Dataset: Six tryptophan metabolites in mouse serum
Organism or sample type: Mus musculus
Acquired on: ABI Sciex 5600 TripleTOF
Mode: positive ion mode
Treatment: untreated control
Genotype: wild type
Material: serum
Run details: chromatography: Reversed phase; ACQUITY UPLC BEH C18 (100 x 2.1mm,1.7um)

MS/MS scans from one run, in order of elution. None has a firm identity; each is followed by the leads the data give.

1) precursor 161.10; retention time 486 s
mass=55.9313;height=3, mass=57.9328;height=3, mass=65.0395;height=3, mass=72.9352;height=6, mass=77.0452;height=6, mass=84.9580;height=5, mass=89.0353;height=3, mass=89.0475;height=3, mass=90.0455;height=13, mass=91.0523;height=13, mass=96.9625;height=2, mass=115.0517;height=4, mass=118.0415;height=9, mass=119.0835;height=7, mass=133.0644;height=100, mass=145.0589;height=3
Likely inorganic or metal-containing ion. A better scan would help confirm this. (p = 0.78)

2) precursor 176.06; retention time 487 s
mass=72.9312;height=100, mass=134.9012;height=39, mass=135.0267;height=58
Likely inorganic or metal-containing ion. A better scan would help confirm this. (p = 0.78)

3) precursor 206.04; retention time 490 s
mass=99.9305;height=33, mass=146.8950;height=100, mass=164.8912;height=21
Likely inorganic or metal-containing ion. A better scan would help confirm this. (p = 0.78)

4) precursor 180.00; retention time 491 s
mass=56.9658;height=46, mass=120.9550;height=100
Likely inorganic or metal-containing ion. A better scan would help confirm this. (p = 0.78)

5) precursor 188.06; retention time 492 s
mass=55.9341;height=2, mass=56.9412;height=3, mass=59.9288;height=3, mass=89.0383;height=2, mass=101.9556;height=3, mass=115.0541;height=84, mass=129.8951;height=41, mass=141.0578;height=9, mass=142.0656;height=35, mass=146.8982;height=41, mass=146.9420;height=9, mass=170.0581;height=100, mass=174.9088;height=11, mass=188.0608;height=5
Likely inorganic or metal-containing ion. A better scan would help confirm this. (p = 0.78)

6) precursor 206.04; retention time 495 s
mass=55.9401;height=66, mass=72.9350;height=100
Likely inorganic or metal-containing ion. A better scan would help confirm this. (p = 0.78)

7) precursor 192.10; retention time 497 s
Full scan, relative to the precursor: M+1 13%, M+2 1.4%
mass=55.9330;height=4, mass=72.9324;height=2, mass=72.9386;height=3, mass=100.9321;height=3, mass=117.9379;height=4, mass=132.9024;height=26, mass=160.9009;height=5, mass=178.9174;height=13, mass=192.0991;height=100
Likely inorganic or metal-containing ion. (p = 0.80)

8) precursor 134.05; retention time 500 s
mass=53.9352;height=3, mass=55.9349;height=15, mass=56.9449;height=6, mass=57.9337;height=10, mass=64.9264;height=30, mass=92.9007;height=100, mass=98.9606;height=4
Likely inorganic or metal-containing ion. (p = 0.80)

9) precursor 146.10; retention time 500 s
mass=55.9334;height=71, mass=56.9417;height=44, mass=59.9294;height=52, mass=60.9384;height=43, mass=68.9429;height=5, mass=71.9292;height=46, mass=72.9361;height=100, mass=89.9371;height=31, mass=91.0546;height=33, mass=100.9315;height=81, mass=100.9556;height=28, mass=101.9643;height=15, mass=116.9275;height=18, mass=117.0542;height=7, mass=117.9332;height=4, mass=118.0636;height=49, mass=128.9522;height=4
Likely inorganic or metal-containing ion. (p = 0.80)

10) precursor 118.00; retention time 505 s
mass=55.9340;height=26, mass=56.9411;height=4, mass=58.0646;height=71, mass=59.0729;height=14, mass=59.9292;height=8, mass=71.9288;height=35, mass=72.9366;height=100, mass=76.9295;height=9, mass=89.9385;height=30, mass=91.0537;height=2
Likely inorganic or metal-containing ion. (p = 0.80)

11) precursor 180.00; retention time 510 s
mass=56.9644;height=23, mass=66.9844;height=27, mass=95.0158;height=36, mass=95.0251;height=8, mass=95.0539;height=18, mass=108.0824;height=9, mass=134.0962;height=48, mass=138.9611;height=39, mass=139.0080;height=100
Likely inorganic or metal-containing ion. A better scan would help confirm this. (p = 0.78)

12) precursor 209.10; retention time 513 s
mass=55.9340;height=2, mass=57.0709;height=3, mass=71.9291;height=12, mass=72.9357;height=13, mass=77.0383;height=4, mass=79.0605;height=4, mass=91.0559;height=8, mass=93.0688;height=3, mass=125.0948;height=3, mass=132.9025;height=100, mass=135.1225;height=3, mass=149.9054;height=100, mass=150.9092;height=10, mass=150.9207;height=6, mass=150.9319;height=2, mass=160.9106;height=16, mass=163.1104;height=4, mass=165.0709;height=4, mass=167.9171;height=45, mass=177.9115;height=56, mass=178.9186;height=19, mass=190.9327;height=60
Likely inorganic or metal-containing ion. (p = 0.80)

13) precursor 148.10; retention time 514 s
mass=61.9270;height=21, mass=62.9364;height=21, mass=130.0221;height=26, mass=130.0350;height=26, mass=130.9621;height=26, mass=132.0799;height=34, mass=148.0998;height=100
Likely inorganic or metal-containing ion. A better scan would help confirm this. (p = 0.78)

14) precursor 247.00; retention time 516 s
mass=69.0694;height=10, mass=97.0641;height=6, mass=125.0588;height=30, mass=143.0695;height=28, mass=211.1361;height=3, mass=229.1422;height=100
Likely inorganic or metal-containing ion. A better scan would help confirm this. (p = 0.78)

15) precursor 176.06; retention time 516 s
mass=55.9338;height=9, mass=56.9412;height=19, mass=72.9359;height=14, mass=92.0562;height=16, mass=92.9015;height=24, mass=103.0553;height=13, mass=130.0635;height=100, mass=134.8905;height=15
Likely inorganic or metal-containing ion. A better scan would help confirm this. (p = 0.78)

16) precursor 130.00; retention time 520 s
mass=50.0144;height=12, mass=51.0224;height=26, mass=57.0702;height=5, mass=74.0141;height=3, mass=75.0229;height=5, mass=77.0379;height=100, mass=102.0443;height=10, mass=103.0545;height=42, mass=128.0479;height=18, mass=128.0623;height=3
Likely inorganic or metal-containing ion. A better scan would help confirm this. (p = 0.78)

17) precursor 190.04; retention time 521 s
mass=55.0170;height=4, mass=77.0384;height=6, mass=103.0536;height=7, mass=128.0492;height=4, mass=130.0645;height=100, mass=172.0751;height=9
Likely inorganic or metal-containing ion. A better scan would help confirm this. (p = 0.78)

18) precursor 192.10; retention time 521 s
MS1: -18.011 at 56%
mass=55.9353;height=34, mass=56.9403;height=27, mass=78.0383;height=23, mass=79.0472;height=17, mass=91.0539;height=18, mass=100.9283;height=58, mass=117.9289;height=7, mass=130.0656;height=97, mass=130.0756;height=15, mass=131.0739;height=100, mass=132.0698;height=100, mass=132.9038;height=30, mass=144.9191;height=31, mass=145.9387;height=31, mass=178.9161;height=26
Likely inorganic or metal-containing ion. A better scan would help confirm this. (p = 0.78)

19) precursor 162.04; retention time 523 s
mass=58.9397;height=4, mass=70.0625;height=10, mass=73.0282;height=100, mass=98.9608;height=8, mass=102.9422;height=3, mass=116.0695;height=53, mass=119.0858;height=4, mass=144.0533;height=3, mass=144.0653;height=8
No annotation.

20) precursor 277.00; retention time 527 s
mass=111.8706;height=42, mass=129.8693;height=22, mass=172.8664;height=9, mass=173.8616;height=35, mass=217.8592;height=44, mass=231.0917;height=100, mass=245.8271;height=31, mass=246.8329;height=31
Likely inorganic or metal-containing ion. A better scan would help confirm this. (p = 0.78)

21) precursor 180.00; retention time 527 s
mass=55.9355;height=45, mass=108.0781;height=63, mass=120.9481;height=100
Likely inorganic or metal-containing ion. A better scan would help confirm this. (p = 0.78)

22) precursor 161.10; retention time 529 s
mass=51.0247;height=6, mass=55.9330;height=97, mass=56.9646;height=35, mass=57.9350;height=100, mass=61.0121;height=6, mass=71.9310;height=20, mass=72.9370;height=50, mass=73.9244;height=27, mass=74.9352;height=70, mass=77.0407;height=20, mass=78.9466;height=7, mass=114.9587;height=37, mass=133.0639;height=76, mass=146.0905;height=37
Likely inorganic or metal-containing ion. A better scan would help confirm this. (p = 0.78)
